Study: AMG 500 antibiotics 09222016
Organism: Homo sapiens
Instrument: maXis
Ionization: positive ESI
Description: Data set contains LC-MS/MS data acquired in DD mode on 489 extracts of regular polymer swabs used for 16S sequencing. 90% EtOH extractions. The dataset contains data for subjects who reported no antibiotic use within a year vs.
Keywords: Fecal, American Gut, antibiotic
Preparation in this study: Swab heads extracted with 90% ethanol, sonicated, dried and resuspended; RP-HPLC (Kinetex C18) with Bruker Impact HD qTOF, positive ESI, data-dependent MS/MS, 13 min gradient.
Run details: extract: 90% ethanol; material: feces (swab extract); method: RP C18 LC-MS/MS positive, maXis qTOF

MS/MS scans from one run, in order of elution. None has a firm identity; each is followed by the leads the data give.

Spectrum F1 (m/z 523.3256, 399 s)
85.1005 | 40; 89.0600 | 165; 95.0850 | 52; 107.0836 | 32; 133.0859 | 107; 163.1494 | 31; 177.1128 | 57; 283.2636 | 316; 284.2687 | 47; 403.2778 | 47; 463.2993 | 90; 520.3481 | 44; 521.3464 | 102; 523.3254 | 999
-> Small ions: 133.0859 C6H13O3+, 95.0850 C7H11+, 89.0600 C4H9O2+. Commonly read as 133.0859 (polyethylene glycol unit), 89.0600 (polyethylene glycol unit), though other structures fit. No confident formula. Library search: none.

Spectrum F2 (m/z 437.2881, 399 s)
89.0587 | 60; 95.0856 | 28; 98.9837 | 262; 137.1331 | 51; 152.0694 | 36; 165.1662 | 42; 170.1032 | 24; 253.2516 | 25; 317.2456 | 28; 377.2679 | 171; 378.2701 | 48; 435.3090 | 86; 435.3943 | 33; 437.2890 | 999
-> Small ions: 170.1032 C6H12N5O+, 95.0856 C7H11+. No confident formula. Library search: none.

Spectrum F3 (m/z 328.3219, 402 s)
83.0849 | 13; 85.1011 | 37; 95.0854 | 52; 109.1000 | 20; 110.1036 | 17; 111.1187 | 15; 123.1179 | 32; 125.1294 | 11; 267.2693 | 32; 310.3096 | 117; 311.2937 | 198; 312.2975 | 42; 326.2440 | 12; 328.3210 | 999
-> Tentatively NAE 18:0, CCCCCCCCCCCCCCCCCC(=O)NCCO or a related isomer (C20H41NO2, [M+H]+).
Fragment ions: 328.3210: C20H42NO2+ (precursor); 311.2937: C20H39O2+ (NH3 lost); 310.3096: C20H40NO+ (H2O lost); 109.1000: C8H13+; 95.0854: C7H11+; 85.1011: C6H13+; 83.0849: C6H11+
Candidates for C20H41NO2 [M+H]+, with the chance of each: NAE 18:0, CCCCCCCCCCCCCCCCCC(=O)NCCO, p=0.56; none of these, p=0.44

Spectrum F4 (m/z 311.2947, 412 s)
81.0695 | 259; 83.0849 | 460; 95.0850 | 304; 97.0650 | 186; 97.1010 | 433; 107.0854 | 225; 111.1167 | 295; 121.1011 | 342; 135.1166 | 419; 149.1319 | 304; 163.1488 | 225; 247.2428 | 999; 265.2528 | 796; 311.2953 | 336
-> Composition C20H39O2+; not identified further. Class: Fatty Acyls.
Fragment ions: 311.2953: C20H39O2+ (precursor); 265.2528: C18H33O+ (C2H6O lost); 149.1319: C11H17+; 135.1166: C10H15+; 121.1011: C9H13+; 111.1167: C8H15+; 107.0854: C8H11+; 97.1010: C7H13+; 97.0650: C6H9O+; 95.0850: C7H11+; 83.0849: C6H11+; 81.0695: C6H9+

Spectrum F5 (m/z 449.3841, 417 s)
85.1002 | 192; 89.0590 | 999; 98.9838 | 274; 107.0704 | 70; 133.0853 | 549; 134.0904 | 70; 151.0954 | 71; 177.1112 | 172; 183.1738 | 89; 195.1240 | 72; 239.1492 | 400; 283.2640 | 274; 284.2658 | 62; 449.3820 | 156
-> Tentatively CCCCCCCCCCCCCCCOCCOCCOCCOCCOCCO or a related isomer (C25H52O6, [M+H]+). Class: Organooxygen compounds.
Fragment ions: 449.3820: C25H53O6+ (precursor); 239.1492: C10H23O6+; 183.1738: C12H23O+; 151.0954: C6H15O4+; 107.0704: C4H11O3+; 85.1002: C6H13+
Candidates for C25H52O6 [M+H]+, with the chance of each: CCCCCCCCCCCCCCCOCCOCCOCCOCCOCCO, p=0.23; none of these, p=0.77

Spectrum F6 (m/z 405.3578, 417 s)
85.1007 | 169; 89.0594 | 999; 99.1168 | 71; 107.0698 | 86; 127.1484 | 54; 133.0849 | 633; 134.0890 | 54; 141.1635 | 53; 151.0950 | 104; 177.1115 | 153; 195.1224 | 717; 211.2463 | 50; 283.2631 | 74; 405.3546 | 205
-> Tentatively 2-[2-[2-(2-pentadecoxyethoxy)ethoxy]ethoxy]ethanol, CCCCCCCCCCCCCCCOCCOCCOCCOCCO or a related isomer (C23H48O5, [M+H]+). Class: Organooxygen compounds.
Fragment ions: 405.3546: C23H49O5+ (precursor); 195.1224: C8H19O5+; 141.1635: C10H21+; 127.1484: C9H19+; 107.0698: C4H11O3+; 99.1168: C7H15+; 85.1007: C6H13+
Candidates for C23H48O5 [M+H]+, with the chance of each: 2-[2-[2-(2-pentadecoxyethoxy)ethoxy]ethoxy]ethanol, CCCCCCCCCCCCCCCOCCOCCOCCOCCO, p=0.67; none of these, p=0.33

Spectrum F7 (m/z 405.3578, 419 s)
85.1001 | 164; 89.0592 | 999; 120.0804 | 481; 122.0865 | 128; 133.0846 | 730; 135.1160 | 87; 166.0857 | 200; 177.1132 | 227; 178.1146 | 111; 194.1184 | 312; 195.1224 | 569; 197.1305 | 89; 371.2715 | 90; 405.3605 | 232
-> Small ions: 120.0804 C8H10N+, 89.0592 C4H9O2+. Commonly read as 120.0804 (phenylalanine immonium), 89.0592 (polyethylene glycol unit), though other structures fit. No confident formula. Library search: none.

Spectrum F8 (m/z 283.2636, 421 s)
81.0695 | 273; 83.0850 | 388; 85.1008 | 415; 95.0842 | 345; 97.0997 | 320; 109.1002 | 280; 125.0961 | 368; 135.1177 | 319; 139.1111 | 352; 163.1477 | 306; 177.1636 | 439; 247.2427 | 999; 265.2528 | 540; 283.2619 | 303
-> Composition C18H35O2+; not identified further. A better scan would help confirm this.

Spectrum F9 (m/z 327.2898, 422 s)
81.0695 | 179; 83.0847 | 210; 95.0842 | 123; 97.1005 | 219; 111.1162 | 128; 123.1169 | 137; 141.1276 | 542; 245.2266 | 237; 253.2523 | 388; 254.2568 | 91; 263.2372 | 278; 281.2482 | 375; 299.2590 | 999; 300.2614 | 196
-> Likely formula C20H38O3 ([M+H]+, ion C20H39O3+). Class: Fatty Acyls.
Fragment ions: 263.2372: C18H31O+ (C2H8O2 lost); 253.2523: C17H33O+ (C3H6O2 lost); 245.2266: C18H29+ (C2H10O3 lost); 141.1276: C9H17O+; 123.1169: C9H15+; 111.1162: C8H15+; 97.1005: C7H13+; 83.0847: C6H11+; 81.0695: C6H9+
Candidates for C20H38O3 [M+H]+, with the chance of each: ethyl 10-oxooctadecanoate, CCCCCCCCC(=O)CCCCCCCCC(=O)OCC, p=0.25; none of these, p=0.75

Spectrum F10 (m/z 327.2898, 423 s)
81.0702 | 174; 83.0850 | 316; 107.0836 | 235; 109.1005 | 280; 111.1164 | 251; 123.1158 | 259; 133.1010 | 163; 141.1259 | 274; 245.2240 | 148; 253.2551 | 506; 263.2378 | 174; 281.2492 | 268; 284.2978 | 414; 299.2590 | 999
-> Ion formula probably C20H39O3+. The call may need more than this one scan.

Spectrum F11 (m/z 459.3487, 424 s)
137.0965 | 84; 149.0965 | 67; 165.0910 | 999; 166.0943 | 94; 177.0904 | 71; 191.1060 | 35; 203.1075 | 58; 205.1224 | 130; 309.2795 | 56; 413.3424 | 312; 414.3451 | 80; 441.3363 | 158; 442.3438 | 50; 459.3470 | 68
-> Likely formula C29H46O4 ([M+H]+, ion C29H47O4+). Class: Prenol lipids.
Fragment ions: 459.3470: C29H47O4+ (precursor); 441.3363: C29H45O3+ (H2O lost); 205.1224: C13H17O2+; 177.0904: C11H13O2+; 165.0910: C10H13O2+; 149.0965: C10H13O+; 137.0965: C9H13O+
Candidates for C29H46O4 [M+H]+, with the chance of each: CC(=CCCC(C)CCCC(C)CCCC1(C)CCc2c(C)c(O)c(C)c(C)c2O1)C(=O)O (in silico), p=0.14; Cc1c(C)c2c(c(C=O)c1O)CCC(C)(C(=O)CCC(C)CCCC(C)CCCC(C)C)O2, p=0.10; none of these, p=0.76

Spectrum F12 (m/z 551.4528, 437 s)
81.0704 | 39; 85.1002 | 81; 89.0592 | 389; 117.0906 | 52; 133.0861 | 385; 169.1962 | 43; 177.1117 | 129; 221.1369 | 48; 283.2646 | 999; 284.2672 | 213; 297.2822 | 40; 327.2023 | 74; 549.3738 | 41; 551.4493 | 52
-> Composition C30H63O8+; not identified further. A better scan would help confirm this.

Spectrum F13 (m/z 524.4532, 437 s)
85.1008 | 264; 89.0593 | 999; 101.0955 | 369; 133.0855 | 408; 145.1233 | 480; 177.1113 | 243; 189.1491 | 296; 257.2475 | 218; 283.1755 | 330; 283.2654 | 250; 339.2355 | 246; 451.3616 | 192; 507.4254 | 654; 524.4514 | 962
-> Tentatively CCCCCCCCCCCCOCCOCCOCCOCCOCCOCCOCCCC or a related isomer (C28H58O7, [M+NH4]+). Class: Organooxygen compounds.
Fragment ions: 524.4514: C28H62NO7+ (precursor); 507.4254: C28H59O7+ (NH3 lost); 451.3616: C24H51O7+ (C4H11N lost); 257.2475: C16H33O2+; 101.0955: C6H13O+; 85.1008: C6H13+
Candidates for C28H58O7 [M+NH4]+, with the chance of each: CCCCCCCCCCCCOCCOCCOCCOCCOCCOCCOCCCC, p=0.42; none of these, p=0.58

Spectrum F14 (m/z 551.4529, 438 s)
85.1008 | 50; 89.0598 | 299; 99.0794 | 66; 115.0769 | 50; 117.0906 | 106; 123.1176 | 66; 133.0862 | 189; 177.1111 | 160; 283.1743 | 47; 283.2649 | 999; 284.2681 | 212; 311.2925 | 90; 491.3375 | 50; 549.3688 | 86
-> Composition C30H63O8+; not identified further. A better scan would help confirm this.

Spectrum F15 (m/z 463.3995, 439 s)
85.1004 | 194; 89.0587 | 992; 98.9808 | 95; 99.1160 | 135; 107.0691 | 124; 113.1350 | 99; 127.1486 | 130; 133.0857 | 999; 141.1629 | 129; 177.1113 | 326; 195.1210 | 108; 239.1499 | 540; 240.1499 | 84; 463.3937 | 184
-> Tentatively 2-[2-[2-[2-(2-hexadecoxyethoxy)ethoxy]ethoxy]ethoxy]ethanol, CCCCCCCCCCCCCCCCOCCOCCOCCOCCOCCO or a related isomer (C26H54O6, [M+H]+). Class: Organooxygen compounds.
Fragment ions: 463.3937: C26H55O6+ (precursor); 141.1629: C10H21+; 127.1486: C9H19+; 107.0691: C4H11O3+; 99.1160: C7H15+; 85.1004: C6H13+
Candidates for C26H54O6 [M+H]+, with the chance of each: 2-[2-[2-[2-(2-hexadecoxyethoxy)ethoxy]ethoxy]ethoxy]ethanol, CCCCCCCCCCCCCCCCOCCOCCOCCOCCOCCO, p=0.42; none of these, p=0.58

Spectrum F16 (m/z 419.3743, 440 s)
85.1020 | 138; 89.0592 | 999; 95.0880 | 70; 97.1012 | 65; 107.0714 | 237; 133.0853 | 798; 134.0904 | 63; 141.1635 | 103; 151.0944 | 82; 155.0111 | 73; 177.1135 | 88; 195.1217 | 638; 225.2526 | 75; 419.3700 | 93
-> Likely 2-[2-[2-(2-hexadecoxyethoxy)ethoxy]ethoxy]ethanol, CCCCCCCCCCCCCCCCOCCOCCOCCOCCO or a close isomer (C24H50O5, [M+H]+). Class: Organooxygen compounds.
Fragment ions: 419.3700: C24H51O5+ (precursor); 195.1217: C8H19O5+; 141.1635: C10H21+; 97.1012: C7H13+; 85.1020: C6H13+
Candidates for C24H50O5 [M+H]+, with the chance of each: 2-[2-[2-(2-hexadecoxyethoxy)ethoxy]ethoxy]ethanol, CCCCCCCCCCCCCCCCOCCOCCOCCOCCO, p=0.73; none of these, p=0.27

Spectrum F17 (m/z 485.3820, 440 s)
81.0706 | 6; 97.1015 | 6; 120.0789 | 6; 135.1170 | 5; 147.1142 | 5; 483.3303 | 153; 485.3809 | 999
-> Composition C26H54NaO6+; not identified further. This ion alone may not settle the call.

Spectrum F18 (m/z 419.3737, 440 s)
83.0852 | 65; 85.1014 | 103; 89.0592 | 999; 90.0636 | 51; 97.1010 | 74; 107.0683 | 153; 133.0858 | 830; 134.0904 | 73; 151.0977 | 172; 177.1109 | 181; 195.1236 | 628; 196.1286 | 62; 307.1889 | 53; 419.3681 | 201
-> Ion formula probably C24H51O5+. The call may need more than this one scan.
Fragment ions: 419.3681: C24H51O5+ (precursor); 97.1010: C7H13+; 85.1014: C6H13+; 83.0852: C6H11+
Candidates for C24H50O5 [M+H]+, with the chance of each: 2-[2-[2-(2-hexadecoxyethoxy)ethoxy]ethoxy]ethanol, CCCCCCCCCCCCCCCCOCCOCCOCCOCCO, p=0.41; none of these, p=0.59

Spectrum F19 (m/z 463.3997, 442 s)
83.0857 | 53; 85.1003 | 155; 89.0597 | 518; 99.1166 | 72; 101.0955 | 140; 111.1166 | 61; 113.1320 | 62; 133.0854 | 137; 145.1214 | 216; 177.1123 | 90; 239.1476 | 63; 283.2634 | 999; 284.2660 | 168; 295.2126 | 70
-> Likely formula C26H54O6 ([M+H]+, ion C26H55O6+). Some main peaks are unassigned, so the spectrum may be mixed.

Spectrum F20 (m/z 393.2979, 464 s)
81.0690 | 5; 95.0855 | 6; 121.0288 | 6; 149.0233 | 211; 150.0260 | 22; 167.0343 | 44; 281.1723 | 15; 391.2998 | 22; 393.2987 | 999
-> Likely formula C22H42O4 ([M+Na]+, ion C22H42NaO4+).

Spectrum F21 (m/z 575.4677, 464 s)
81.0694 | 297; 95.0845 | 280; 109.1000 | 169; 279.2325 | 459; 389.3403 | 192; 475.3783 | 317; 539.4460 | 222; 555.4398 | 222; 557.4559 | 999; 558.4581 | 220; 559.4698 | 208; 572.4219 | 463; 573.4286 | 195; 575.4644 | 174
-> Ion formula probably C36H63O5+. A better scan would help confirm this.
Fragment ions: 575.4644: C36H63O5+ (precursor); 557.4559: C36H61O4+ (H2O lost); 539.4460: C36H59O3+ (2 H2O lost); 475.3783: C30H51O4+; 389.3403: C26H45O2+; 109.1000: C8H13+; 95.0845: C7H11+; 81.0694: C6H9+

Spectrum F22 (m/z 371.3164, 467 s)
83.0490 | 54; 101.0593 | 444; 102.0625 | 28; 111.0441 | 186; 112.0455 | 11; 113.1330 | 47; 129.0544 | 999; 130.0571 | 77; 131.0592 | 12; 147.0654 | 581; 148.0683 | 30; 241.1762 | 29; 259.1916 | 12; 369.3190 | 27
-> [M+H]+ of C22H42O4, probably Di(2-ethylhexyl) adipate, CCCCC(CC)COC(=O)CCCCC(=O)OCC(CC)CCCC. Class: Fatty Acyls.
Fragment ions: 147.0654: C6H11O4+; 129.0544: C6H9O3+; 113.1330: C8H17+ from *CC(CC)CCCC; 111.0441: C6H7O2+; 101.0593: C5H9O2+; 83.0490: C5H7O+
Candidates for C22H42O4 [M+H]+, with the chance of each: Di(2-ethylhexyl) adipate, CCCCC(CC)COC(=O)CCCCC(=O)OCC(CC)CCCC, p=0.86; none of these, p=0.14

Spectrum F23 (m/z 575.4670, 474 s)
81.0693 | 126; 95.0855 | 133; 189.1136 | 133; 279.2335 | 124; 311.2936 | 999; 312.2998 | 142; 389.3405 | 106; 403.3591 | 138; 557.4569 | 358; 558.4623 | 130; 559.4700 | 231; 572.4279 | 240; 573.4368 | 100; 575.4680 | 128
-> Ion formula probably C36H63O5+.
Fragment ions: 575.4680: C36H63O5+ (precursor); 389.3405: C26H45O2+; 311.2936: C20H39O2+; 95.0855: C7H11+; 81.0693: C6H9+

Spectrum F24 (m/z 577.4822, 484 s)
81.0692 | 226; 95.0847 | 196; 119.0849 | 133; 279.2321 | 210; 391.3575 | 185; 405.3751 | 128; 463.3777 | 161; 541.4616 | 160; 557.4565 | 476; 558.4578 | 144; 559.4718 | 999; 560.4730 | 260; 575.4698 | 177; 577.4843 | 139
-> Ion formula probably C36H65O5+.
Fragment ions: 577.4843: C36H65O5+ (precursor); 559.4718: C36H63O4+ (H2O lost); 541.4616: C36H61O3+ (2 H2O lost); 463.3777: C29H51O4+; 279.2321: C18H31O2+; 119.0849: C9H11+; 95.0847: C7H11+; 81.0692: C6H9+

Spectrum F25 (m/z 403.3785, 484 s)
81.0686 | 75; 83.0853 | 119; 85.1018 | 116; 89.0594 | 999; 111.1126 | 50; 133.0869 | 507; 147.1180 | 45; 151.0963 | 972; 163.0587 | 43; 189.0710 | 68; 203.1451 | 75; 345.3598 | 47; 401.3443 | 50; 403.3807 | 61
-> Likely formula C24H50O4 ([M+H]+, ion C24H51O4+). A better scan would help confirm this.
Fragment ions: 403.3807: C24H51O4+ (precursor); 151.0963: C6H15O4+; 85.1018: C6H13+; 83.0853: C6H11+
Candidates for C24H50O4 [M+H]+, with the chance of each: 2-[2-(2-octadecoxyethoxy)ethoxy]ethanol, CCCCCCCCCCCCCCCCCCOCCOCCOCCO, p=0.31; none of these, p=0.69

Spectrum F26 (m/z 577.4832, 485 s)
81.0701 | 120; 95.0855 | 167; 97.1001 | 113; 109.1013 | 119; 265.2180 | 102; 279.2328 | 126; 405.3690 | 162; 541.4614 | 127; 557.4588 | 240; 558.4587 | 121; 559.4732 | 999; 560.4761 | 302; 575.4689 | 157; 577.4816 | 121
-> Ion formula probably C36H65O5+.

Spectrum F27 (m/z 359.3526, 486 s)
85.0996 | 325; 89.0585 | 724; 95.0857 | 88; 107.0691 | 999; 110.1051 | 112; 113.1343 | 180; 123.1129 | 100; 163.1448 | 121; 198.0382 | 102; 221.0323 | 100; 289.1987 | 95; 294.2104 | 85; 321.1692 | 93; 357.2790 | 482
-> Composition C22H47O3+; not identified further. A better scan would help confirm this.

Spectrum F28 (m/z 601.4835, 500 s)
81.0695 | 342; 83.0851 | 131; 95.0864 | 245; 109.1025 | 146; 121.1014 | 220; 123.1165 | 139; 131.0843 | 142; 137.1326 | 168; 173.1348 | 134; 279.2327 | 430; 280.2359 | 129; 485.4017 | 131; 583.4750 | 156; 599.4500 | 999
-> Ion formula probably C38H65O5+.

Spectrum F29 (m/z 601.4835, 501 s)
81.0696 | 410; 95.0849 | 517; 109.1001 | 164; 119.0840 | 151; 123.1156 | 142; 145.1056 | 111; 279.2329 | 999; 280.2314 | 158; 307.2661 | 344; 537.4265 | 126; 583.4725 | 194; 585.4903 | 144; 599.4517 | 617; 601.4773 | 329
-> Ion formula probably C38H65O5+. A better scan would help confirm this.
